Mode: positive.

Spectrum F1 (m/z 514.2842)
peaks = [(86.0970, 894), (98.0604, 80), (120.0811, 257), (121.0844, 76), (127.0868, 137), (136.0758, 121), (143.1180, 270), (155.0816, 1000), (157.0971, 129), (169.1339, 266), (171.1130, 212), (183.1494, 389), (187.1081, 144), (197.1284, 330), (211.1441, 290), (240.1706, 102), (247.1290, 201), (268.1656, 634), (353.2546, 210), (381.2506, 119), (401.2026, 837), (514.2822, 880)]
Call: Small ions: 120.0811 C8H10N+, 98.0604 C5H8NO+, 86.0970 C5H12N+. Often a marker: 120.0811 (phenylalanine immonium), 86.0970 (leucine or isoleucine immonium); isomers are possible. Formula: undetermined. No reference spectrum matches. It comes off at 4.5 min.

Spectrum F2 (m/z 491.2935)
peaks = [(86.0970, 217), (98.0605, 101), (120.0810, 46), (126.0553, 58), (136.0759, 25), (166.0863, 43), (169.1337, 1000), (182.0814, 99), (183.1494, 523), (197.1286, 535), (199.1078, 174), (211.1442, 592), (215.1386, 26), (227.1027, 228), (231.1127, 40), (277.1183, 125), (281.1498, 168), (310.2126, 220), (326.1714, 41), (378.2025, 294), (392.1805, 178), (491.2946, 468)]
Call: C21H40N5O8+; most likely C21H39N5O8 as [M+H]+. No structure assigned. What was isolated is the M+1 isotope of that ion. It comes off at 4.5 min.

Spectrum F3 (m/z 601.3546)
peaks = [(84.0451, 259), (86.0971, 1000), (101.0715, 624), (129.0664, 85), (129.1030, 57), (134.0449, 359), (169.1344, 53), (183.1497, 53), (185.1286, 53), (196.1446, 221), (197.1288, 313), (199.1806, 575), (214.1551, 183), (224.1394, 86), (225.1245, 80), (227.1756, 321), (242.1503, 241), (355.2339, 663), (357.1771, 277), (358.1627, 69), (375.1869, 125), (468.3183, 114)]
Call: [M+H]+ of C27H48N6O9; a weak lead is CCC(C)C(NC(=O)C(CC(=O)O)NC(=O)C(CCC(N)=O)NC(=O)C(CC(C)C)NC(=O)C(N)CC(C)C)C(=O)O or something close to it. It comes off at 4.4 min.
Peak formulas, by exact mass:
84.0451: C4H6NO+
86.0971: C5H12N+
101.0715: C4H9N2O+
129.0664: C5H9N2O2+
129.1030: C6H13N2O+
134.0449: C4H8NO4+
169.1344: C9H17N2O+
183.1497: C10H19N2O+
185.1286: C9H17N2O2+
196.1446: C10H18N3O+
197.1288: C10H17N2O2+
199.1806: C11H23N2O+
214.1551: C10H20N3O2+
224.1394: C11H18N3O2+
225.1245: C11H17N2O3+
227.1756: C12H23N2O2+
242.1503: C11H20N3O3+
357.1771: C15H25N4O6+
358.1627: C15H24N3O7+

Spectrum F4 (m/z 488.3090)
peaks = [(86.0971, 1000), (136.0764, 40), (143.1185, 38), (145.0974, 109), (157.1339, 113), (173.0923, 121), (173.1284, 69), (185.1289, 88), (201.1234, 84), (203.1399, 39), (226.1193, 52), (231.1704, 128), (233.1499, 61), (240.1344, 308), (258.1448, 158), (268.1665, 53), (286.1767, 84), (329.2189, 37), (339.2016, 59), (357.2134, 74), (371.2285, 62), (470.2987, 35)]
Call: Best ion formula, uncertain: C22H42N5O7+. This ion alone may not settle the call. It comes off at 4.5 min.
Peak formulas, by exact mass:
86.0971: C5H12N+
136.0764: C8H10NO+
145.0974: C6H13N2O2+
157.1339: C8H17N2O+
173.0923: C7H13N2O3+
173.1284: C8H17N2O2+
185.1289: C9H17N2O2+
201.1234: C9H17N2O3+
226.1193: C10H16N3O3+
231.1704: C11H23N2O3+
233.1499: C10H21N2O4+
240.1344: C11H18N3O3+
258.1448: C11H20N3O4+
268.1665: C13H22N3O3+
286.1767: C13H24N3O4+
357.2134: C16H29N4O5+

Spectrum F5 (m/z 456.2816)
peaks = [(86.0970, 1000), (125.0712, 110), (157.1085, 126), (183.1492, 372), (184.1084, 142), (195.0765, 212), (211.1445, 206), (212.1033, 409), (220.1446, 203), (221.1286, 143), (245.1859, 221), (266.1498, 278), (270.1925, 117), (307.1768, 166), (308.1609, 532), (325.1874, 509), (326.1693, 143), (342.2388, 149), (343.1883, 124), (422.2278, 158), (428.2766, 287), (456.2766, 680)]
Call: Ranked ion formulas (unconfirmed): C21H38N5O6+, score 0.67. If right, neutral C21H37N5O6, [M+H]+. Under C21H38N5O6+: assigned ions: 343.1883 C16H27N2O6+, 342.2388 C17H32N3O4+, 325.1874 C15H25N4O4+, 308.1609 C15H22N3O4+, 307.1768 C15H23N4O3+, 270.1925 C12H24N5O2+, 266.1498 C13H20N3O3+, 245.1859 C12H25N2O3+, 221.1286 C12H17N2O2+, 220.1446 C12H18N3O+, 212.1033 C9H14N3O3+, 211.1445 C11H19N2O2+, 195.0765 C9H11N2O3+, 184.1084 C8H14N3O2+, 183.1492 C10H19N2O+, 157.1085 C6H13N4O+, 125.0712 C6H9N2O+, 86.0970 C5H12N+. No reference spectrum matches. It comes off at 4.5 min.

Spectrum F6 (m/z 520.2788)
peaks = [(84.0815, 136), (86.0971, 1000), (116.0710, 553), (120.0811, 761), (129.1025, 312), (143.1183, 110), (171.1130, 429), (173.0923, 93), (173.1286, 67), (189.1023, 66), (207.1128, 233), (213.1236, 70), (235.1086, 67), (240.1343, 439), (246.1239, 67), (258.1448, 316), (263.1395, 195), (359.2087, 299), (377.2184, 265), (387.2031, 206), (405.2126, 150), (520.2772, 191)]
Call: Small ions: 173.0923 C7H13N2O3+, 143.1183 C7H15N2O+, 120.0811 C8H10N+, 116.0710 C5H10NO2+, 86.0971 C5H12N+, 84.0815 C5H10N+. Often a marker: 120.0811 (phenylalanine immonium), 86.0971 (leucine or isoleucine immonium); isomers are possible. Ranked ion formulas (unconfirmed): C23H43N3O8P+, score 0.26. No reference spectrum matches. It comes off at 4.5 min.

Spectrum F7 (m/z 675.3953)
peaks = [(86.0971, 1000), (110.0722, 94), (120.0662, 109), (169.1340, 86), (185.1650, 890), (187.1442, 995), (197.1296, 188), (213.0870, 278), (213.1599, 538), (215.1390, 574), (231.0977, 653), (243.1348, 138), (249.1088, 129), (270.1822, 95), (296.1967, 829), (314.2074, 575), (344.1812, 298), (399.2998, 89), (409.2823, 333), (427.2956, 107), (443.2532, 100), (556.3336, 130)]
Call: Small ions: 169.1340 C9H17N2O+, 120.0662 C4H10NO3+, 86.0971 C5H12N+. Often a marker: 86.0971 (leucine or isoleucine immonium); isomers are possible. Formula: undetermined. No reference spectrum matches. It comes off at 4.4 min.

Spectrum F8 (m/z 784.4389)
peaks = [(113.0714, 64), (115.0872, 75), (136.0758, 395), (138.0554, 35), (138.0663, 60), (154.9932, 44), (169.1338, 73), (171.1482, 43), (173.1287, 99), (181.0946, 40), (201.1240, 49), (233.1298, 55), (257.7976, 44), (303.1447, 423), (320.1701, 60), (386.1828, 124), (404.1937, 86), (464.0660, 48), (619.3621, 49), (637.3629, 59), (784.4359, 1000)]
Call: Small ions: 138.0663 C6H8N3O+, 138.0554 C7H8NO2+, 115.0872 C5H11N2O+, 113.0714 C5H9N2O+. Formula: undetermined. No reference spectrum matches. It comes off at 4.5 min.

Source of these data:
Source: Escherichia coli
Mass spectrometer: Q Exactive
Treatment: domoic acid
Material: culture extract
Strain: Nissle
Method: with iron addition
Project: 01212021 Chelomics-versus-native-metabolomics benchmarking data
Tags: siderophore, benchmarking, metal-binding, domoic acid
